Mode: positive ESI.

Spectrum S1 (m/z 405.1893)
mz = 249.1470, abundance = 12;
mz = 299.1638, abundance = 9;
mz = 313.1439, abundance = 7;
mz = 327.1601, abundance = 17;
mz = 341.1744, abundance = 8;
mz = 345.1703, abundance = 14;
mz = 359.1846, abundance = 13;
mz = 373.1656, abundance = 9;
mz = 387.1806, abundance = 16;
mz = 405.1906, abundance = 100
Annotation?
Ion formula C22H29O7+; adduct and structure open. This scan alone may not settle the call. Observed at 6.8 min.

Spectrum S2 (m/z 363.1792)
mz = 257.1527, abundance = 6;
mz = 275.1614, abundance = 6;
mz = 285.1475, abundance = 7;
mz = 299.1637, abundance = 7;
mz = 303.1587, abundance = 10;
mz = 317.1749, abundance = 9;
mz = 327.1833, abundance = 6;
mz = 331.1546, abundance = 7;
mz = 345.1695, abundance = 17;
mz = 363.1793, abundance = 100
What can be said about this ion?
Ion C20H27O6+, likely [M+H]+ of C20H26O6; structure open. Confidence 0.89. Observed at 6.9 min.
Peak assignments: 257.1527 C17H21O2+; 285.1475 C18H21O3+; 299.1637 C19H23O3+; 303.1587 C18H23O4+; 345.1695 C20H25O5+; 363.1793 C20H27O6+ (precursor)

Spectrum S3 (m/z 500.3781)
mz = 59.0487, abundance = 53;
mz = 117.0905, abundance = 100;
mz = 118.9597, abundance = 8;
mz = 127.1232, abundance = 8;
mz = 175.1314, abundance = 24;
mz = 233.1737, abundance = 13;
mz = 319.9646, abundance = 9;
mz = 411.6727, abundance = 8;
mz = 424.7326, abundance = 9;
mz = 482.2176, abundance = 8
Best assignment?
Likely PPG (8), CC(O)COC(C)COC(C)COC(C)COC(C)COC(C)COC(C)COC(C)CO (C24H50O9, [M+NH4]+). Likely class: Organooxygen compounds. This scan alone may not settle the call. Confidence 0.87. Observed at 6.9 min.
Ranked candidates for C24H50O9 [M+NH4]+: PPG (8), CC(O)COC(C)COC(C)COC(C)COC(C)COC(C)COC(C)COC(C)CO: 87%; something else: 13%
Peak assignments: 59.0487 C3H7O+; 117.0905 C6H13O2+; 175.1314 C9H19O3+; 233.1737 C12H25O4+

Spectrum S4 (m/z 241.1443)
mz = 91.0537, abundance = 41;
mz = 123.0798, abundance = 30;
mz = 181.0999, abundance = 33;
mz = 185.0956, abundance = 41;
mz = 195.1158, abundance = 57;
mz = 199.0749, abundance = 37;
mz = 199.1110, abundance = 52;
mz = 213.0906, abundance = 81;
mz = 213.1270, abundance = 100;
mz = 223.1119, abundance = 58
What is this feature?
By mass alone: 123.0798 C8H11O+, 91.0537 C7H7+. No confident formula. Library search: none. Observed at 7.0 min.

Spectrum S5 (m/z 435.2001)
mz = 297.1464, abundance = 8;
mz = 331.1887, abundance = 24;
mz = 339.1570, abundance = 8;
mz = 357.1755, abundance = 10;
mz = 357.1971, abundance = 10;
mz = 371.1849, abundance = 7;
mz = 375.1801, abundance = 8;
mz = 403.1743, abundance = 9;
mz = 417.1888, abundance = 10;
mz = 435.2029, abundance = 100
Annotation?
Mass differences fit H2O to 417.1888, CH4O to 403.1743. No confident formula. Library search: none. Observed at 7.0 min.

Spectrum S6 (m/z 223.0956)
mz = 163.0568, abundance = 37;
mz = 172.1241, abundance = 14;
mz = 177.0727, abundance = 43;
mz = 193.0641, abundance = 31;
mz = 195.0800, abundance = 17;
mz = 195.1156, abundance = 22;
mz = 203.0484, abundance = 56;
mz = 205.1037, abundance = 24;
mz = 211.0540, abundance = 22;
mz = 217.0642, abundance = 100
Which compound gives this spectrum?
Ion formula probably C12H15O4+. This scan alone may not settle the call. Observed at 7.0 min.

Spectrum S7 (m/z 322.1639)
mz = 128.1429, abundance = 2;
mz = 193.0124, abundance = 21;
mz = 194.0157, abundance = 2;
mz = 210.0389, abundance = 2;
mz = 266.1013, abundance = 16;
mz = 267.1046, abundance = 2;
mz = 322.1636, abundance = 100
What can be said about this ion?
Ion C17H24NO5+, likely [M+H]+ of C17H23NO5; structure open. Confidence 0.79. Observed at 7.0 min.
Ranked candidates for C17H23NO5 [M+H]+: CCCCN(CCCC)C(=O)c1cc(C(=O)O)cc(C(=O)O)c1 (in silico): 16%; something else: 84%
Peak assignments: 128.1429 C8H18N+; 193.0124 C9H5O5+; 210.0389 C9H8NO5+; 266.1013 C13H16NO5+; 322.1636 C17H24NO5+ (precursor)

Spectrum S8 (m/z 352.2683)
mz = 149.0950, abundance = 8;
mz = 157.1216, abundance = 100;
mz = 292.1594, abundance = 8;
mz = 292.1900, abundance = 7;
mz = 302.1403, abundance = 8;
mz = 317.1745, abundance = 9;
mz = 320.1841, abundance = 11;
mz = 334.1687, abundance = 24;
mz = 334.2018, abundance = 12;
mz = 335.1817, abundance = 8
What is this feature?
Ion formula probably C17H38NO6+. Confidence 0.68. Observed at 7.1 min.
Peak assignments: 149.0950 C10H13O+; 157.1216 C9H17O2+

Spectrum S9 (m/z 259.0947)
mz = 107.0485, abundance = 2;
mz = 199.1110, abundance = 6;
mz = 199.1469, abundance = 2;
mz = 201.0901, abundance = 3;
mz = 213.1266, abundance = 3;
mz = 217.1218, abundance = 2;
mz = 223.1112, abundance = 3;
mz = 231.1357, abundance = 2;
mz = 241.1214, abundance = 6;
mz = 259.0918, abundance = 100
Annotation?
Ion formula probably C13H16NaO4+. Observed at 7.1 min.

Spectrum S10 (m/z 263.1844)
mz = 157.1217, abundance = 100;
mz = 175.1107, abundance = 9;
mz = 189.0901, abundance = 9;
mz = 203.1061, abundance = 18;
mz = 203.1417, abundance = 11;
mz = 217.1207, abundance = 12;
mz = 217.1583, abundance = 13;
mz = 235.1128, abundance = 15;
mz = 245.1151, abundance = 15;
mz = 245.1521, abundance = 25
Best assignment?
By mass alone: 157.1217 C9H17O2+. Candidate ion formulas, none certain: C13H27O5+ (score 0.18, explains 31%). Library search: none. Observed at 7.1 min.

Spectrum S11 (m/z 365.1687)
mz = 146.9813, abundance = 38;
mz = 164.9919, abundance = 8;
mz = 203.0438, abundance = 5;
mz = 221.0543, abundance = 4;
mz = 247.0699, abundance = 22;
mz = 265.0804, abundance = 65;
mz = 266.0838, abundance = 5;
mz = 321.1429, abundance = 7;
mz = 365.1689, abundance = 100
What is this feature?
Likely bis(2-butoxyethyl) 2-hydroxyethyl phosphate, CCCCOCCOP(=O)(OCCO)OCCOCCCC (C14H31O7P, [M+Na]+). Likely class: Organic phosphoric acids and derivatives. Confidence 0.74. Observed at 7.2 min.
Ranked candidates for C14H31O7P [M+Na]+: bis(2-butoxyethyl) 2-hydroxyethyl phosphate, CCCCOCCOP(=O)(OCCO)OCCOCCCC: 74%; something else: 26%
Peak assignments: 146.9813 C2H5NaO4P+; 164.9919 C2H7NaO5P+; 203.0438 C6H13NaO4P+; 221.0543 C6H15NaO5P+; 247.0699 C8H17NaO5P+; 265.0804 C8H19NaO6P+; 321.1429 C12H27NaO6P+; 365.1689 C14H31NaO7P+ (precursor)

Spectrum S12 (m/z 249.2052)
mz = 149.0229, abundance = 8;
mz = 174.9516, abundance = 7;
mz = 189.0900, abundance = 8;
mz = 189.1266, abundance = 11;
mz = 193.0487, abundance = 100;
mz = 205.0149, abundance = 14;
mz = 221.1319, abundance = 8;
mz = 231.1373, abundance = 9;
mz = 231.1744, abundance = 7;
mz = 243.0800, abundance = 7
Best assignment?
Ion formula probably C13H29O4+. This spectrum alone may not be enough to confirm it. Observed at 7.2 min.

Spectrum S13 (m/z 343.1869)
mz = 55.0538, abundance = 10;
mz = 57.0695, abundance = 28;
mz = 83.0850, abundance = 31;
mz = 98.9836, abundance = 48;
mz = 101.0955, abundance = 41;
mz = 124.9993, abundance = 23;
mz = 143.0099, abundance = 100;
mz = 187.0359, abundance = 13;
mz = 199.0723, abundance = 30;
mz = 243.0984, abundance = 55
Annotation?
[M+H]+ of C14H31O7P; best candidate, uncertain: bis(2-butoxyethyl) 2-hydroxyethyl phosphate, CCCCOCCOP(=O)(OCCO)OCCOCCCC. Likely class: Organic phosphoric acids and derivatives. Confidence 0.62. Observed at 7.2 min.
Ranked candidates for C14H31O7P [M+H]+: bis(2-butoxyethyl) 2-hydroxyethyl phosphate, CCCCOCCOP(=O)(OCCO)OCCOCCCC: 62%; CCCCOCCOCCOP(=O)(O)OCCOCCCC (in silico): 5%; something else: 33%
Peak assignments: 55.0538 C4H7+; 57.0695 C4H9+; 83.0850 C6H11+; 98.9836 H4O4P+; 101.0955 C6H13O+; 124.9993 C2H6O4P+; 143.0099 C2H8O5P+; 187.0359 C4H12O6P+; 199.0723 C6H16O5P+; 243.0984 C8H20O6P+

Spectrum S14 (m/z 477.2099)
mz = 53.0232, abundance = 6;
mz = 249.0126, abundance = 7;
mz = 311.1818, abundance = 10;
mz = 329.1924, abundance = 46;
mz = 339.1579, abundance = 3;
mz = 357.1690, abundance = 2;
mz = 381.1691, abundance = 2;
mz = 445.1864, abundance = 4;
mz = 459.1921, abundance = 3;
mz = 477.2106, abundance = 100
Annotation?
Ion formula C25H33O9+; adduct and structure open. This scan alone may not settle the call. Observed at 7.3 min.

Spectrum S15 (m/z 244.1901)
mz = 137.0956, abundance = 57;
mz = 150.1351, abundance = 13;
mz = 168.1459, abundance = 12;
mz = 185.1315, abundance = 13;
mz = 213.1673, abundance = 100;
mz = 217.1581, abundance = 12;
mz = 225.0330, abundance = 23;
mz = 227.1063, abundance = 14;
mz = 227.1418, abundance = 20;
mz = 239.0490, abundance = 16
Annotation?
Ion formula probably C13H26NO3+. Some main peaks are unassigned, so the spectrum may be mixed. Observed at 7.4 min.

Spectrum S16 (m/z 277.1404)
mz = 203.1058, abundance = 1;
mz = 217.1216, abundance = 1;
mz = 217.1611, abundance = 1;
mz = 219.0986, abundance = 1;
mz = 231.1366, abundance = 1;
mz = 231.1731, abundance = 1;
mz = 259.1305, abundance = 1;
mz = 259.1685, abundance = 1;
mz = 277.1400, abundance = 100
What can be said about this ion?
Ion formula probably C14H22NaO4+. Observed at 7.4 min.

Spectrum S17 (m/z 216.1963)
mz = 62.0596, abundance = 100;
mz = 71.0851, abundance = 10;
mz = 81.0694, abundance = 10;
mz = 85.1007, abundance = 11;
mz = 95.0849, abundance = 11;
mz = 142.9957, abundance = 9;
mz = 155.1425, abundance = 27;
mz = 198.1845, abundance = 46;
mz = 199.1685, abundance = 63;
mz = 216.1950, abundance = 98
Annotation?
[M+H]+ of C12H25NO2; best candidate, uncertain: NAE 10:0, CCCCCCCCCC(=O)NCCO. Likely class: Organonitrogen compounds. Confidence 0.66. Observed at 7.5 min.
Ranked candidates for C12H25NO2 [M+H]+: NAE 10:0, CCCCCCCCCC(=O)NCCO: 66%; 1-(2-hydroxyethylamino)dec-1-en-2-ol, CCCCCCCCC(O)=CNCCO: 3%; something else: 31%
Peak assignments: 62.0596 C2H8NO+; 71.0851 C5H11+; 81.0694 C6H9+; 85.1007 C6H13+; 95.0849 C7H11+; 155.1425 C10H19O+; 198.1845 C12H24NO+; 199.1685 C12H23O2+; 216.1950 C12H26NO2+ (precursor)

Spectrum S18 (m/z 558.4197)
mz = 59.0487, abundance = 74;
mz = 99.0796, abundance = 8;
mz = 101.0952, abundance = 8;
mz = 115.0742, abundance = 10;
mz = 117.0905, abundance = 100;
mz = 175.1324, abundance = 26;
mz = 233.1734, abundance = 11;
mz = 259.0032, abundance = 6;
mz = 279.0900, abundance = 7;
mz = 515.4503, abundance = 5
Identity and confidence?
Likely PPG (9), CC(O)COC(C)COC(C)COC(C)COC(C)COC(C)COC(C)COC(C)COC(C)CO (C27H56O10, [M+NH4]+). Likely class: Organooxygen compounds. Confidence 0.90. Observed at 7.5 min.
Ranked candidates for C27H56O10 [M+NH4]+: PPG (9), CC(O)COC(C)COC(C)COC(C)COC(C)COC(C)COC(C)COC(C)COC(C)CO: 90%; something else: 10%
Peak assignments: 59.0487 C3H7O+; 99.0796 C6H11O+; 101.0952 C6H13O+; 115.0742 C6H11O2+; 117.0905 C6H13O2+; 175.1324 C9H19O3+; 233.1734 C12H25O4+

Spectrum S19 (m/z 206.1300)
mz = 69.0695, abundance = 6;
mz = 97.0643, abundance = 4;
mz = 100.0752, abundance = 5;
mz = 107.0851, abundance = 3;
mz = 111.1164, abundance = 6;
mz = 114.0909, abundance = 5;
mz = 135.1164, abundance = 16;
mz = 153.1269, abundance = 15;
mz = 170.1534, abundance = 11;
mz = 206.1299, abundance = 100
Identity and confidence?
Ion formula probably C10H21ClNO+. Confidence 0.80. Observed at 7.6 min.
Peak assignments: 69.0695 C5H9+; 97.0643 C6H9O+; 100.0752 C5H10NO+; 107.0851 C8H11+; 111.1164 C8H15+; 114.0909 C6H12NO+; 170.1534 C10H20NO+; 206.1299 C10H21ClNO+ (precursor)

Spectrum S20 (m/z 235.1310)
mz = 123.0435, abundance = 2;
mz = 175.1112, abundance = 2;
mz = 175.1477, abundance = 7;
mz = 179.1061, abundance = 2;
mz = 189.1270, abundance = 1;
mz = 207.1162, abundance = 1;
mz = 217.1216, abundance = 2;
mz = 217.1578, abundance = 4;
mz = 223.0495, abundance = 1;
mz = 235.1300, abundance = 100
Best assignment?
Ion formula probably C12H20NaO3+. This spectrum alone may not be enough to confirm it. Observed at 7.7 min.

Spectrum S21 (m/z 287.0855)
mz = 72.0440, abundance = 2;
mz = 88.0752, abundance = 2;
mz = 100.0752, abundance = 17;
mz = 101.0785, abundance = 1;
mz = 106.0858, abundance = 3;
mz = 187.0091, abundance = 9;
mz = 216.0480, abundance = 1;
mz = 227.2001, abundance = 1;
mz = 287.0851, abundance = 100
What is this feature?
By mass alone: 106.0858 C4H12NO2+, 100.0752 C5H10NO+, 88.0752 C4H10NO+, 72.0440 C3H6NO+. No confident formula. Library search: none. Observed at 7.8 min.

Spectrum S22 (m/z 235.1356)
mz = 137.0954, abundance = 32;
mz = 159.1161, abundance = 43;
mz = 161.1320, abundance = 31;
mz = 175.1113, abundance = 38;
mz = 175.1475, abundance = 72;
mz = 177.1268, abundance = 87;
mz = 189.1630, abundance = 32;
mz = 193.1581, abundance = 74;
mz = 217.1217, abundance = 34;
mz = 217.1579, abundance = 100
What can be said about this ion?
No confident formula. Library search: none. Observed at 7.8 min.

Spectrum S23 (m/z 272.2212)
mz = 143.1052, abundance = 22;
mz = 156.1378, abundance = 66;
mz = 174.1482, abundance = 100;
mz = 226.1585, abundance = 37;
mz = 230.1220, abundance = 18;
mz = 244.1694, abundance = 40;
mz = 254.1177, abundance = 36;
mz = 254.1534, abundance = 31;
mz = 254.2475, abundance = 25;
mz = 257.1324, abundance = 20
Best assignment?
Ion formula C15H30NO3+; adduct and structure open. Observed at 7.8 min.

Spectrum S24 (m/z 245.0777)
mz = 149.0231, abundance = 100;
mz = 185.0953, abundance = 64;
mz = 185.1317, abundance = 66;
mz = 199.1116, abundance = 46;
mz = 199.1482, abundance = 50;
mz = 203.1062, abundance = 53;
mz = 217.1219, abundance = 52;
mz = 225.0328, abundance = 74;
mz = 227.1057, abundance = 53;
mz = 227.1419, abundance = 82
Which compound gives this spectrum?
Ion formula C12H14NaO4+; adduct and structure open. This scan alone may not settle the call. Observed at 8.0 min.

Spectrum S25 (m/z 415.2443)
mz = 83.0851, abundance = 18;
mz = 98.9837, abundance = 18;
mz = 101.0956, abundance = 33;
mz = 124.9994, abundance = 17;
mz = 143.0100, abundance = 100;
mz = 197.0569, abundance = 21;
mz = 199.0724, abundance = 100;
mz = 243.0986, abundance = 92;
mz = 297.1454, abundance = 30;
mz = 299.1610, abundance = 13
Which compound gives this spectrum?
Ion C18H40O8P+, likely [M+H]+ of C18H39O8P; structure open. Likely class: Organic phosphoric acids and derivatives. Confidence 0.98. Observed at 8.0 min.
Ranked candidates for C18H39O8P [M+H]+: bis(2-butoxyethyl) 2-(3-hydroxybutoxy)ethyl phosphate, CCCCOCCOP(=O)(OCCOCCCC)OCCOCCC(C)O: 30%; bis(2-butoxyethyl) 2-(2-hydroxybutoxy)ethyl phosphate, CCCCOCCOP(=O)(OCCOCCCC)OCCOCC(O)CC (in silico): 6%; bis(2-butoxyethyl) 2-(4-hydroxybutoxy)ethyl phosphate, CCCCOCCOP(=O)(OCCOCCCC)OCCOCCCCO: 5%; bis(2-butoxyethyl) 2-(1-hydroxybutoxy)ethyl phosphate, CCCCOCCOP(=O)(OCCOCCCC)OCCOC(O)CCC: 5%; something else: 54%
Peak assignments: 83.0851 C6H11+; 98.9837 H4O4P+; 101.0956 C6H13O+; 124.9994 C2H6O4P+; 143.0100 C2H8O5P+; 197.0569 C6H14O5P+; 199.0724 C6H16O5P+; 243.0986 C8H20O6P+; 297.1454 C12H26O6P+; 299.1610 C12H28O6P+

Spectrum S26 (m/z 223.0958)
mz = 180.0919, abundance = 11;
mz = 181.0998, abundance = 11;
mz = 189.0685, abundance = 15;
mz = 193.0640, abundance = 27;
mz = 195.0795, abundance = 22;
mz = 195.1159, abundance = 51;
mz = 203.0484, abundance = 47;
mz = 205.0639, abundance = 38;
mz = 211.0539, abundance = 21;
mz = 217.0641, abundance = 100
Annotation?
Ion formula C12H15O4+; adduct and structure open. This scan alone may not settle the call. Observed at 8.1 min.

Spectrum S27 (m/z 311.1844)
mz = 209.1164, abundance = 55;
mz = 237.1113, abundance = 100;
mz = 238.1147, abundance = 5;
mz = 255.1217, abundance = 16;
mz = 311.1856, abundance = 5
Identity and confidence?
Ion C17H27O5+, likely [M+H]+ of C17H26O5; structure open. Confidence 0.83. Observed at 8.2 min.
Peak assignments: 209.1164 C12H17O3+; 237.1113 C13H17O4+; 255.1217 C13H19O5+; 311.1856 C17H27O5+ (precursor)

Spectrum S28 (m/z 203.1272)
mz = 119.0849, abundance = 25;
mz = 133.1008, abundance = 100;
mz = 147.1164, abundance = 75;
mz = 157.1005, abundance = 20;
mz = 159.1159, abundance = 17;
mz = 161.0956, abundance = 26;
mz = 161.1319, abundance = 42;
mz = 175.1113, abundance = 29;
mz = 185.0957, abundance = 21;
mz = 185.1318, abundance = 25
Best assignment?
Ion formula probably C10H19O4+. Possibly formed in the source. Observed at 8.2 min.

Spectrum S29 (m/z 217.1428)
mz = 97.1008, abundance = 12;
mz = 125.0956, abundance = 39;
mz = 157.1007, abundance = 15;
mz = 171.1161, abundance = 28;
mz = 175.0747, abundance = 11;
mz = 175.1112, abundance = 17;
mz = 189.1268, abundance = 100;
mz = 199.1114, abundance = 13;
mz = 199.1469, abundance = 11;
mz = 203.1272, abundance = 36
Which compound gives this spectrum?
Ion C11H21O4+, likely [M+H]+ of C11H20O4; structure open. Observed at 8.2 min.

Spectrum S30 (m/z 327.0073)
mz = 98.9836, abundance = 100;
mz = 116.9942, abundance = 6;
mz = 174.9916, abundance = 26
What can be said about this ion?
Ion formula probably C9H19Cl3O4P+. Confidence 0.80. Observed at 8.3 min.
Ranked candidates for C9H18Cl3O4P [M+H]+: Tris(2-chloropropyl) phosphate, CC(Cl)COP(=O)(OCC(C)Cl)OCC(C)Cl: 38%; Tris(1-chloro-2-propyl)phosphate, CC(CCl)OP(=O)(OC(C)CCl)OC(C)CCl: 17%; bis(1-chloropropan-2-yl) 2-chloropropyl phosphate, CC(Cl)COP(=O)(OC(C)CCl)OC(C)CCl: 6%; 1-chloropropan-2-yl bis(2-chloropropyl) phosphate, CC(Cl)COP(=O)(OCC(C)Cl)OC(C)CCl: 4%; Tris(3-chloropropyl) phosphate, O=P(OCCCCl)(OCCCCl)OCCCCl: 4%; something else: 31%

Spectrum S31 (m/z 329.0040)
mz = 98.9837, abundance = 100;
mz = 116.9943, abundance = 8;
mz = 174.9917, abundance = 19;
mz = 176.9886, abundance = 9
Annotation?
Ion formula probably C9H19Cl3O4P+. What was isolated is the M+2 isotope of that ion. Confidence 0.77. Observed at 8.3 min.

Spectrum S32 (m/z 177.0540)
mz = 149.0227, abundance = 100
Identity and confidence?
[M+H-H2O]+ of C10H10O4; best candidate, uncertain: Monoethyl phthalate, CCOC(=O)c1ccccc1C(=O)O. Confidence 0.57. Observed at 8.3 min.
Ranked candidates for C10H10O4 [M+H-H2O]+: Monoethyl phthalate, CCOC(=O)c1ccccc1C(=O)O: 57%; something else: 43%
Peak assignments: 149.0227 C8H5O3+

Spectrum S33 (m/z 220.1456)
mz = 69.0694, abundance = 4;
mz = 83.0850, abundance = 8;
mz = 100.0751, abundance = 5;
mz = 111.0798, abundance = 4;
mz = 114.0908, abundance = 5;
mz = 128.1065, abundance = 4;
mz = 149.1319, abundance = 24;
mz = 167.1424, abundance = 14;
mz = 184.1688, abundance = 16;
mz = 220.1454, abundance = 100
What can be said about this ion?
Ion formula probably C11H23ClNO+. Confidence 0.78. Observed at 8.3 min.
Peak assignments: 69.0694 C5H9+; 83.0850 C6H11+; 100.0751 C5H10NO+; 111.0798 C7H11O+; 114.0908 C6H12NO+; 128.1065 C7H14NO+; 184.1688 C11H22NO+; 220.1454 C11H23ClNO+ (precursor)

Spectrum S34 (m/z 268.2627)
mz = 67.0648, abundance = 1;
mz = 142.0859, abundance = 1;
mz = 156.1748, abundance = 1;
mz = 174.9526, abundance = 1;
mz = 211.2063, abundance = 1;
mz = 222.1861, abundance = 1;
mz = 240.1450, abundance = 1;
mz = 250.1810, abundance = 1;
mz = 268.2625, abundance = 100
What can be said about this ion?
Ion formula probably C17H34NO+. This scan alone may not settle the call. Observed at 8.5 min.

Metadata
Source given for the study: environmental samples
Acquired on: Q Exactive
Material: deep seawater dissolved organic matter
Setting: GOSHIP cruise, Pacific, deep water (>500 m)
Project: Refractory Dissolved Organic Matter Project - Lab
Keywords: dissolved organic matter
